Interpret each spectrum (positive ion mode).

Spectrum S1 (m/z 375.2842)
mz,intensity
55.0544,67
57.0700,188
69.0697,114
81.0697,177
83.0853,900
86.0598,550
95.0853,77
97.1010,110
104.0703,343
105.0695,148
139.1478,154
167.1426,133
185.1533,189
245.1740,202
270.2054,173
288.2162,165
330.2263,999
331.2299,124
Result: Precursor loses C2H7N to 330.2263. Ion formula probably C19H39N2O5+. (p = 0.63). Observed at 283 s.

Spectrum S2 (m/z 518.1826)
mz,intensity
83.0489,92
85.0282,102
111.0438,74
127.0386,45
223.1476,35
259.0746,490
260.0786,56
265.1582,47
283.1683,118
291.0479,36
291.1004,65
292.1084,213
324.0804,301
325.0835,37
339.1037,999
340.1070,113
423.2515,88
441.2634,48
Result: Low-mass fragments fit 111.0438 C6H7O2+, 85.0282 C4H5O2+, 83.0489 C5H7O+. Observed at 284 s.

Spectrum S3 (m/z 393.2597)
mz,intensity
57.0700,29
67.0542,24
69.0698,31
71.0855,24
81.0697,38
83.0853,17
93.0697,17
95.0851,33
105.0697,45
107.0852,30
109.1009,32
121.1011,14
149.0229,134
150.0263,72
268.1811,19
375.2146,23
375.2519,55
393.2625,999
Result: Low-mass fragments fit 109.1009 C8H13+, 105.0697 C8H9+, 95.0851 C7H11+, 81.0697 C6H9+, 69.0698 C5H9+. Observed at 285 s.

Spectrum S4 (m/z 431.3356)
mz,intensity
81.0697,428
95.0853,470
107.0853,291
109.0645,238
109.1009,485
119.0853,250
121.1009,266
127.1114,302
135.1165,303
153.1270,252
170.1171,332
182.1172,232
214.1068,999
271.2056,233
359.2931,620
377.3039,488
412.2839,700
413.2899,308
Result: Precursor loses 3 H2O to 377.3039. Likely formula C24H46O6 ([M+H]+, ion C24H47O6+). This ion alone may not settle the call. (p = 0.89). Observed at 287 s.

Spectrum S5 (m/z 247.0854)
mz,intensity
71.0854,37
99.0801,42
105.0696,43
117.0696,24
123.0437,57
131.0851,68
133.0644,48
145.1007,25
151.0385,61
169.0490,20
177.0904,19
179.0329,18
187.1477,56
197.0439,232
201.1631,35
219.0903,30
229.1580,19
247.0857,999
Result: Precursor loses CO to 219.0903. Low-mass fragments fit 131.0851 C10H11+, 123.0437 C7H7O2+, 105.0696 C8H9+, 99.0801 C6H11O+, 71.0854 C5H11+. Observed at 288 s.

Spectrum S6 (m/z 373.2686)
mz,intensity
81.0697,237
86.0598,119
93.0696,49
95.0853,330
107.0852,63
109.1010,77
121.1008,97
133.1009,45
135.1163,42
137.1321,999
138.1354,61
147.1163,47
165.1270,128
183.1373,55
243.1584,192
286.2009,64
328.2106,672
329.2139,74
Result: Precursor loses C2H7N to 328.2106. Ranked ion formulas (unconfirmed): C19H37N2O5+ (score 0.60, explains 90%). The first would be C19H36N2O5 as [M+H]+. Under C19H37N2O5+: fragment formulas: 328.2106 C17H30NO5+, 243.1584 C13H23O4+, 165.1270 C11H17O+, 137.1321 C10H17+, 95.0853 C7H11+, 81.0697 C6H9+. Observed at 288 s.

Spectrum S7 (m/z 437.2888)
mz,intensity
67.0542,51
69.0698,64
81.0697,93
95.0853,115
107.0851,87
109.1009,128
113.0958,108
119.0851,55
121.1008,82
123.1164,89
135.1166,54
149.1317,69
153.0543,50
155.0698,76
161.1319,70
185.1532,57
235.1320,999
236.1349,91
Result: Main product ions: 235.1320 C14H19O3+, 123.1164 C9H15+, 113.0958 C7H13O+, 109.1009 C8H13+, 95.0853 C7H11+, 81.0697 C6H9+. Ion formula probably C25H41O6+. (p = 0.80). Observed at 292 s.

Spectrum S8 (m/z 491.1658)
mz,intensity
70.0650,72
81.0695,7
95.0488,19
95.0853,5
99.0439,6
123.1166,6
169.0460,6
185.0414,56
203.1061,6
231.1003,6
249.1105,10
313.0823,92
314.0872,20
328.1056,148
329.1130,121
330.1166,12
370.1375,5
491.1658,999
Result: Precursor loses C6H10O5 to 329.1130. Low-mass fragments fit 95.0488 C6H7O+, 70.0650 C4H8N+. Commonly read as 70.0650 (proline immonium), though other structures fit. Ranked ion formulas (unconfirmed): C24H31N2O5S2+ (score 0.19, explains 96%). Observed at 293 s.

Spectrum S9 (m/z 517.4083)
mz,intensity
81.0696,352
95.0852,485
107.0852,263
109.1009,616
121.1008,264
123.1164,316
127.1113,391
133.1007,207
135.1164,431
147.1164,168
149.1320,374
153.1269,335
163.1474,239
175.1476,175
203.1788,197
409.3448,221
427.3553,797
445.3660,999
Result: Ranked ion formulas (unconfirmed): C29H57O7+ (score 0.87, explains 92%). The first would be C29H56O7 as [M+H]+. Under C29H57O7+: fragments: 445.3660 C29H49O3+, 427.3553 C29H47O2+. Observed at 295 s.

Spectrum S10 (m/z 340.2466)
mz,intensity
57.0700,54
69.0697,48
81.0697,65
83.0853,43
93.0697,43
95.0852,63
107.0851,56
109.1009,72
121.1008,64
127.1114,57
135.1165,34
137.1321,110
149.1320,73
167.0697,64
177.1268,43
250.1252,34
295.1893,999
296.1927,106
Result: Precursor loses C2H7N to 295.1893. Fragments: 295.1893 C17H27O4+, 167.0697 C9H11O3+, 149.1320 C11H17+, 137.1321 C10H17+, 109.1009 C8H13+, 81.0697 C6H9+. Ion formula probably C19H34NO4+. (p = 0.57). Observed at 298 s.

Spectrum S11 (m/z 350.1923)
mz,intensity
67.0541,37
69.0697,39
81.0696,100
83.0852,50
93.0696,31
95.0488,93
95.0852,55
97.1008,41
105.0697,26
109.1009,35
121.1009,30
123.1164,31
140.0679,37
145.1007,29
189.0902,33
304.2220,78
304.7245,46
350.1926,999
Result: Ion formula probably C17H29NNaO5+. This ion alone may not settle the call. (p = 0.78). Observed at 298 s.

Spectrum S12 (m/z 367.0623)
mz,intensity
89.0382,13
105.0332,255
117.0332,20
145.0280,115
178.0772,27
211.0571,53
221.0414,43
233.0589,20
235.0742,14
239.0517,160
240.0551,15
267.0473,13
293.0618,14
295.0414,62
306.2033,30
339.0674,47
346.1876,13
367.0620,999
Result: Precursor loses CO to 339.0674. Ranked ion formulas (unconfirmed): C20H15O5S+ (score 0.88, explains 89%); C12H19N2O7S2+ (score 0.12, explains 87%). Under C20H15O5S+: peaks explained: 295.0414 C17H11O3S+, 239.0517 C15H11OS+, 145.0280 C9H5O2+, 105.0332 C7H5O+. Observed at 301 s.

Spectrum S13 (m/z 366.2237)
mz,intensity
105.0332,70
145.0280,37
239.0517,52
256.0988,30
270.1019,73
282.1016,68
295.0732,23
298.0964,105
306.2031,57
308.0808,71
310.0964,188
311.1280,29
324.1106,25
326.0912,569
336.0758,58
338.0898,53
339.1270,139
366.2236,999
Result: Ion formula probably C18H33NNaO5+. A better scan would help confirm this. Much of the strong signal is not assigned to this ion. Observed at 303 s.

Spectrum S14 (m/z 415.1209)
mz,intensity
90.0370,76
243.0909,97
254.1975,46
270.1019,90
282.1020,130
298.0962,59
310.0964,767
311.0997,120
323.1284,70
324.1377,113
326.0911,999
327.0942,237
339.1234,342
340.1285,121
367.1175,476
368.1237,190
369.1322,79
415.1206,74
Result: Precursor loses CH4S to 367.1175. Ion formula probably C23H19N4O2S+. This ion alone may not settle the call. (p = 0.76). Observed at 305 s.

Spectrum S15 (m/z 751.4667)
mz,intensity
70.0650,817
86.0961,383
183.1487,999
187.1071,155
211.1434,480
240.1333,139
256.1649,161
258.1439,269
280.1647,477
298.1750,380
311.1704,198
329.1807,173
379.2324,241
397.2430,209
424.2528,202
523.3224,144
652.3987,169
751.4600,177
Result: Low-mass fragments fit 86.0961 C5H12N+, 70.0650 C4H8N+. Commonly read as 86.0961 (leucine or isoleucine immonium), 70.0650 (proline immonium), though other structures fit. Observed at 305 s.

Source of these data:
Organism or sample type: Alternaria
Acquired on: Q Exactive
Sample: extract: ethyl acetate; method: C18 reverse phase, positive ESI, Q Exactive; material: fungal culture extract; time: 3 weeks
Project: Chemical and Genetic Fungal Diversity
